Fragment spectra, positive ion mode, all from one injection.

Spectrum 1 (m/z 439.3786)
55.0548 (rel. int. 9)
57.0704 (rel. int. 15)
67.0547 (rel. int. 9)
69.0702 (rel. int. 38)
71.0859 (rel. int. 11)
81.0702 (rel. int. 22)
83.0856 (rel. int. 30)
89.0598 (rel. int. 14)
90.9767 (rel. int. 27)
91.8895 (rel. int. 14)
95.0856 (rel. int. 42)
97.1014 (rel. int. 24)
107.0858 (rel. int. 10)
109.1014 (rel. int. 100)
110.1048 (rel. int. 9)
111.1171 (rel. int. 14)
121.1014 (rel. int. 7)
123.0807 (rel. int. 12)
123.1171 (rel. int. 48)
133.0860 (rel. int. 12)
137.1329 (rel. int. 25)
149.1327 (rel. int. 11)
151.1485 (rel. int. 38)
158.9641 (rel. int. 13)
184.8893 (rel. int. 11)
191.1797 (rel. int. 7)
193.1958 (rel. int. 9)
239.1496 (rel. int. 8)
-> Likely formula C27H50O4 ([M+H]+, ion C27H51O4+). Estimated probability 0.81. Observed at 6.9 min.
Annotated peaks: m/z 193.1958 C14H25+; m/z 191.1797 C14H23+; m/z 151.1485 C11H19+; m/z 149.1327 C11H17+; m/z 137.1329 C10H17+; m/z 123.1171 C9H15+; m/z 111.1171 C8H15+; m/z 109.1014 C8H13+; m/z 107.0858 C8H11+; m/z 97.1014 C7H13+; m/z 95.0856 C7H11+; m/z 83.0856 C6H11+; m/z 81.0702 C6H9+; m/z 71.0859 C5H11+; m/z 69.0702 C5H9+; m/z 67.0547 C5H7+; m/z 57.0704 C4H9+; m/z 55.0548 C4H7+

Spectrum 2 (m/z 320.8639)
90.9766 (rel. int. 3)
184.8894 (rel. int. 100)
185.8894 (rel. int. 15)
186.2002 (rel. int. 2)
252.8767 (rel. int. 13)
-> Reads as inorganic or metal-containing ion. Estimated probability 0.80. Observed at 6.9 min.

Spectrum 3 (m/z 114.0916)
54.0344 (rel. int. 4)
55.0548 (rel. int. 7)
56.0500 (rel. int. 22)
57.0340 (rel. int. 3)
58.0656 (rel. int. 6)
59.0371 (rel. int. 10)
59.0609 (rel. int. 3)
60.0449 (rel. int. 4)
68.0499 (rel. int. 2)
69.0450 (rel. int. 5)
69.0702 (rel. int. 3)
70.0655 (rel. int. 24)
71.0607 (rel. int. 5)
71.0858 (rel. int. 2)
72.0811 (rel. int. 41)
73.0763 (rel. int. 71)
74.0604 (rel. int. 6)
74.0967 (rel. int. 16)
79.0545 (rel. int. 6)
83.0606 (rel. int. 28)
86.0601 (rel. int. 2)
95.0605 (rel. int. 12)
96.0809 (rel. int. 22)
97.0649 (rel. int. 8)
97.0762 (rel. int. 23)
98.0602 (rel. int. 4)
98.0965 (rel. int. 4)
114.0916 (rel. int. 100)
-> Likely formula C6H11NO ([M+H]+, ion C6H12NO+). Estimated probability 0.77. Observed at 6.9 min.
Annotated peaks: m/z 114.0916 precursor; m/z 98.0602 C5H8NO+ (loss of CH4); m/z 97.0649 C6H9O+ (loss of NH3); m/z 96.0809 C6H10N+ (loss of H2O); m/z 79.0545 C6H7+ (loss of H2O + NH3); m/z 74.0604 C3H8NO+ (loss of C3H4); m/z 72.0811 C4H10N+ (loss of C2H2O); m/z 70.0655 C4H8N+ (loss of C2H4O); m/z 69.0702 C5H9+ (loss of CH3NO); m/z 60.0449 C2H6NO+ (loss of C4H6); m/z 58.0656 C3H8N+ (loss of C3H4O); m/z 57.0340 C3H5O+ (loss of C3H7N); m/z 56.0500 C3H6N+ (loss of C3H6O); m/z 55.0548 C4H7+ (loss of C2H5NO); m/z 54.0344 C3H4N+ (loss of C3H8O)

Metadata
Species: Mus musculus
MS platform: Q Exactive
Run details: material: feces; treatment: mono-colonized with Prevotella copri
Title: Mono-Colonized GF Reporter Mice
Repository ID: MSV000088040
